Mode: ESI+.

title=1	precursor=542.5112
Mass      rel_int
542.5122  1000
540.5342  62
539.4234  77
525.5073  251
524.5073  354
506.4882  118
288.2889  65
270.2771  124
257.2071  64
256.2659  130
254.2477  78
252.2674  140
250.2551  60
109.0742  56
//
Mass differences fit 2 H2O to 506.4882. tR 9.1 min.

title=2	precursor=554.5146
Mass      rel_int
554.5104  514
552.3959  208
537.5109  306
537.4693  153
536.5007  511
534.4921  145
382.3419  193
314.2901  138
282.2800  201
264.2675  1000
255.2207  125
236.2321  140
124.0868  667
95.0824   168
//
Probably Cer 34:1;O3, C34H67NO4, as [M+H]+. tR 9.0 min.

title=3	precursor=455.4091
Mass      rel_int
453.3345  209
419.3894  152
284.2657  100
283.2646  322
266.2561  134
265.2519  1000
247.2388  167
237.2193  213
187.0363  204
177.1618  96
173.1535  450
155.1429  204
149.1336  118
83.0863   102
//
Best ion formula, uncertain: C28H55O4+. A better scan would help confirm this. tR 9.2 min.
Annotated peaks: m/z 83.0863 C6H11+; m/z 155.1429 C10H19O+; m/z 173.1535 C10H21O2+; m/z 265.2519 C18H33O+ (loss of C10H22O3)
Ranked candidates for C28H54O4 [M+H]+: 12-decanoyloxyoctadecanoic acid, CCCCCCCCCC(=O)OC(CCCCCC)CCCCCCCCCCC(=O)O: 10%; FAHFA 28:0, CCCCCCCCCC(=O)OC(CCCCCCCCC)CCCCCCCC(=O)O: 6%; [(3S,6R)-1-hydroxy-3-methyl-4-oxoheptadecan-6-yl] decanoate, CCCCCCCCCCCC(CC(=O)C(C)CCO)OC(=O)CCCCCCCCC: 4%; 3-tetradecanoyloxytetradecanoic acid, CCCCCCCCCCCCCC(=O)OC(CCCCCCCCCCC)CC(=O)O: 3%; other: 77%

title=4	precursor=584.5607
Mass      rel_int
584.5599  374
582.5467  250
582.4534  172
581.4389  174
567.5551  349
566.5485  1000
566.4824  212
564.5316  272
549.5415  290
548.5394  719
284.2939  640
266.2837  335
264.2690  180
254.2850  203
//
A weak lead: Cer 36:0;O3, C36H73NO4, [M+H]+. tR 9.1 min.
Annotated peaks: m/z 266.2837 C18H36N+; m/z 284.2939 C18H38NO+; m/z 548.5394 C36H70NO2+ (loss of 2 H2O); m/z 566.5485 C36H72NO3+ (loss of H2O); m/z 584.5599 C36H74NO4+ precursor

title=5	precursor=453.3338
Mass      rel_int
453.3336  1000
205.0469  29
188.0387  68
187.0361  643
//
Best ion formula, uncertain: C23H50O6P+. A better scan would help confirm this. tR 9.3 min.
Annotated peaks: m/z 187.0361 C4H12O6P+; m/z 453.3336 C23H50O6P+ precursor
Ranked candidates for C23H49O6P [M+H]+: 2,3-dihydroxypropyl icosyl hydrogen phosphate, CCCCCCCCCCCCCCCCCCCCOP(=O)(O)OCC(O)CO: 8%; CC(C)(CCCCCO)CCCCOCCCCC(C)(C)CCCCOP(=O)(O)O: 3%; other: 89%

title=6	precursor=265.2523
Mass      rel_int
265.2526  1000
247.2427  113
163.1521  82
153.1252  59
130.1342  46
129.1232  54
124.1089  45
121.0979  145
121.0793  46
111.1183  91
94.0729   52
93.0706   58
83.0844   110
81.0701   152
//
C18H33O+; most likely C18H32O as [M+H]+. No structure assigned. tR 9.2 min.

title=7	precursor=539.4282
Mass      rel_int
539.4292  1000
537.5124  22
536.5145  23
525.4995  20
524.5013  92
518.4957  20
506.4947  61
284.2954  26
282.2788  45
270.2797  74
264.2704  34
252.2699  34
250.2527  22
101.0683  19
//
Best ion formula, uncertain: C30H60NaO6+. This ion alone may not settle the call. tR 9.2 min.

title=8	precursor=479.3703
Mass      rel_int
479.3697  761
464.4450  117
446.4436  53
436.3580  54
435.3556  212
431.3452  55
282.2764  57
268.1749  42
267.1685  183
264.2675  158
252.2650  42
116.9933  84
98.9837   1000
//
Best ion formula, uncertain: C27H52NaO5+. tR 9.0 min.

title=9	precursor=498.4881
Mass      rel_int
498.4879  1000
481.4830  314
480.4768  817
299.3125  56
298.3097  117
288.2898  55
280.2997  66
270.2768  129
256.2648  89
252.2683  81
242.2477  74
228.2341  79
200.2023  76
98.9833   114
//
A weak lead: Cer 31:0;O2, C31H63NO3, [M+H]+. tR 9.2 min.
Annotated peaks: m/z 242.2477 C15H32NO+; m/z 252.2683 C17H34N+; m/z 280.2997 C19H38N+; m/z 288.2898 C17H38NO2+; m/z 298.3097 C19H40NO+; m/z 480.4768 C31H62NO2+ (loss of H2O); m/z 498.4879 C31H64NO3+ precursor

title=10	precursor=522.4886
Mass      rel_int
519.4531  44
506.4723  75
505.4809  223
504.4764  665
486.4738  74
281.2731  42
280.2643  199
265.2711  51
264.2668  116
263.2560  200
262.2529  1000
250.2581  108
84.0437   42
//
C33H64NO3+; most likely C33H63NO3 as [M+H]+. No structure assigned. A better scan would help confirm this. tR 9.1 min.
Annotated peaks: m/z 84.0437 C4H6NO+; m/z 262.2529 C18H32N+; m/z 504.4764 C33H62NO2+ (loss of H2O)

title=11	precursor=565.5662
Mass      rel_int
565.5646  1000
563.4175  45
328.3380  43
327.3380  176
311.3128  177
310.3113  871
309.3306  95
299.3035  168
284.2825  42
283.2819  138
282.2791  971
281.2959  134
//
Ion formula C36H73N2O2+; adduct and structure open. A better scan would help confirm this. tR 9.2 min.

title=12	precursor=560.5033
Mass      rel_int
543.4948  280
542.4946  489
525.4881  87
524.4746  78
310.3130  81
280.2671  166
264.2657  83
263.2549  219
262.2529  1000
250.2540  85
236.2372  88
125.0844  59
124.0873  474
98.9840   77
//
Best ion formula, uncertain: C36H66NO3+. tR 9.1 min.
Annotated peaks: m/z 236.2372 C16H30N+; m/z 262.2529 C18H32N+

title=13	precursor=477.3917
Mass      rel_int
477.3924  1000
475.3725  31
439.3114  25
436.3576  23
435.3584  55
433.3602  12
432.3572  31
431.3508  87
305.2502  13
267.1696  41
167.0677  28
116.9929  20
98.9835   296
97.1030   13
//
Best ion formula, uncertain: C28H54NaO4+. This ion alone may not settle the call. tR 9.2 min.
Annotated peaks: m/z 167.0677 C7H12NaO3+; m/z 477.3924 C28H54NaO4+ precursor

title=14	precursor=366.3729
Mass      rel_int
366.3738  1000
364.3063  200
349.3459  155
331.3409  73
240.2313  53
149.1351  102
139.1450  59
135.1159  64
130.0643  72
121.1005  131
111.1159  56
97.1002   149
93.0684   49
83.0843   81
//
Ion formula C24H48NO+; adduct and structure open. tR 9.0 min.

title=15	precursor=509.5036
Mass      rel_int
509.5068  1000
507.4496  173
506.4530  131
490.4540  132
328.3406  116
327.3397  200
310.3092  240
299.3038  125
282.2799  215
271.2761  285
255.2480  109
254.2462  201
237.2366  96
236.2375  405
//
No annotation. tR 9.1 min.

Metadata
Sample origin: Homo sapiens
Mass spectrometer: maXis
Study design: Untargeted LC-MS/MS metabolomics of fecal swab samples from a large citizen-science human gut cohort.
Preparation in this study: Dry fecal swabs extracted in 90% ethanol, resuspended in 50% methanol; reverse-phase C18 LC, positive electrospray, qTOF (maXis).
Clinical group: unhealthy (not otherwise specified)
Extract: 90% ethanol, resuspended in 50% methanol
Material: feces
Study: AmericanGut3K dataset
Tags: Fecal
